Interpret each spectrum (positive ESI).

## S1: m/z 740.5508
146.9814:36 <C2H5NaO4P+>
279.2673:11 <C19H35O+>
337.2724:5 <C21H37O3+>
351.2878:5 <C22H39O3+>
363.2878:16 <C23H39O3+>
535.5066:18 <C35H67O3+>
557.4882:10 <C35H66NaO3+>
599.5419:12
681.4800:100 <C37H71NaO7P+ loss of C3H9N>
740.5558:34 <C40H80NNaO7P+ precursor>
Likely formula C40H80NO7P ([M+Na]+, ion C40H80NNaO7P+). Likely class: Glycerophospholipids. Eluted at 57.4 min.

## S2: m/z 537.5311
281.2946:28 <C18H37N2+>
282.2779:100 <C18H36NO+>
283.2813:6
299.3045:53 <C18H39N2O+>
300.3077:3
537.5341:3 <C34H69N2O2+ precursor>
[M+H]+ of C34H68N2O2; a weak lead is N-[2-(hexadecanoylamino)ethyl]hexadecanamide, CCCCCCCCCCCCCCCC(=O)NCCNC(=O)CCCCCCCCCCCCCCC or something close to it. Eluted at 57.5 min.
Chance of each structure for C34H68N2O2 [M+H]+: N-[2-(hexadecanoylamino)ethyl]hexadecanamide, CCCCCCCCCCCCCCCC(=O)NCCNC(=O)CCCCCCCCCCCCCCC: 0.68; something else: 0.32

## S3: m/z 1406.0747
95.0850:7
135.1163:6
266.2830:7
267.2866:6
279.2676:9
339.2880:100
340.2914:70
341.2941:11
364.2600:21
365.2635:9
Low-mass fragments fit 135.1163 C10H15+, 95.0850 C7H11+. Eluted at 57.8 min.

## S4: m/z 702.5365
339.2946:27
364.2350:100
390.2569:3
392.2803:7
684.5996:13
Ion formula probably C39H77NO7P+. Likely class: Glycerophospholipids. A better scan would help confirm this. Eluted at 58.7 min.

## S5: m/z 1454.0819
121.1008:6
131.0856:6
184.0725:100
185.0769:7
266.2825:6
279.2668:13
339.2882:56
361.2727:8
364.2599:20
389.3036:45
Low-mass fragments fit 131.0856 C10H11+, 121.1008 C9H13+. Eluted at 57.9 min.

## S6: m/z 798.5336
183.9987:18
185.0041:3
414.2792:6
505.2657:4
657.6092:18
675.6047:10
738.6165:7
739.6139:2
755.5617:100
Composition C45H78NNaO7P+; not identified further. A better scan would help confirm this. Eluted at 57.9 min.

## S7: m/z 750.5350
120.9656:20
164.0078:58 <C2H8NNaO4P+>
184.0726:72
185.0762:30
186.0770:26
441.2361:16 <C21H39NaO6P+>
587.5380:25 <C39H71O3+>
609.5189:23 <C39H70NaO3+>
707.4961:100 <C39H73NaO7P+ loss of C2H5N>
750.5362:34 <C41H78NNaO7P+ precursor>
Composition C41H78NNaO7P+; not identified further. Likely class: Glycerophospholipids. A better scan would help confirm this. Eluted at 58.1 min.

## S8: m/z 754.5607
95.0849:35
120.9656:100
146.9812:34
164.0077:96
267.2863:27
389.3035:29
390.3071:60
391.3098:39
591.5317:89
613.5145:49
Low-mass fragments fit 95.0849 C7H11+. Eluted at 57.5 min.

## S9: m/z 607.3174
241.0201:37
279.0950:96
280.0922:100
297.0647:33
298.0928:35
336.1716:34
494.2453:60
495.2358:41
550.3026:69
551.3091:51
Ion formula probably C33H51O6P2+. The selected precursor is its M+2 isotope peak. Eluted at 58.1 min.

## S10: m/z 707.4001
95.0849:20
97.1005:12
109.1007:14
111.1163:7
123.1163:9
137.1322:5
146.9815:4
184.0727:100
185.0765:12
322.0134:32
Low-mass fragments fit 123.1163 C9H15+, 111.1163 C8H15+, 109.1007 C8H13+, 97.1005 C7H13+, 95.0849 C7H11+. Tentative formulas, best first: C44H55N2O6+, score 0.16. Eluted at 58.6 min.

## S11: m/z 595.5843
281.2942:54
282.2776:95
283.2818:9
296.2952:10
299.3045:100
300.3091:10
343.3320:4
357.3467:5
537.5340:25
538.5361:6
Tentative formulas, best first: C36H75N4O2+, score 0.31. Eluted at 57.5 min.

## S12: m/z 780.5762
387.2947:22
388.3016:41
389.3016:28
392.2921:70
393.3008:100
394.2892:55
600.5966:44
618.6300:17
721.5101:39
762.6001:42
Ion formula probably C45H81NO7P+. The selected precursor is its M+2 isotope peak. Eluted at 58.5 min.

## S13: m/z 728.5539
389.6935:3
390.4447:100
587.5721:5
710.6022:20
Ion formula probably C41H79NO7P+. Much of the strong signal is not assigned to this ion. Eluted at 58.0 min.

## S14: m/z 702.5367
313.3879:4
339.3876:33
364.3187:100 <C23H42NO2+>
390.3283:23
684.6529:16
Likely formula C39H76NO7P ([M+H]+, ion C39H77NO7P+). Likely class: Glycerophospholipids. A better scan would help confirm this. Eluted at 57.6 min.

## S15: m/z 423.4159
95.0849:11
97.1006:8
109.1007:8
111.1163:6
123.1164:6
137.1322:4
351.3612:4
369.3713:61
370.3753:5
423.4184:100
Tentative formulas, best first: C28H55O2+, score 0.82. If right, neutral C28H54O2, [M+H]+. If C28H55O2+: main product ions: 369.3713 C24H49O2+, 351.3612 C24H47O+, 137.1322 C10H17+, 123.1164 C9H15+, 111.1163 C8H15+, 109.1007 C8H13+, 97.1006 C7H13+, 95.0849 C7H11+. Eluted at 58.2 min.

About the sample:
Sample origin: Homo sapiens
Instrument: LTQ Orbitrap Velos
Study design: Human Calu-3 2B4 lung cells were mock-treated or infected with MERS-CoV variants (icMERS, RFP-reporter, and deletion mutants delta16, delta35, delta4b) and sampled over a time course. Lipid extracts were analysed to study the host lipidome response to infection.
Run details: time: 7 hours; method: lipidomics, positive mode; treatment: mock infection; material: Calu-3 2B4 cells
Title: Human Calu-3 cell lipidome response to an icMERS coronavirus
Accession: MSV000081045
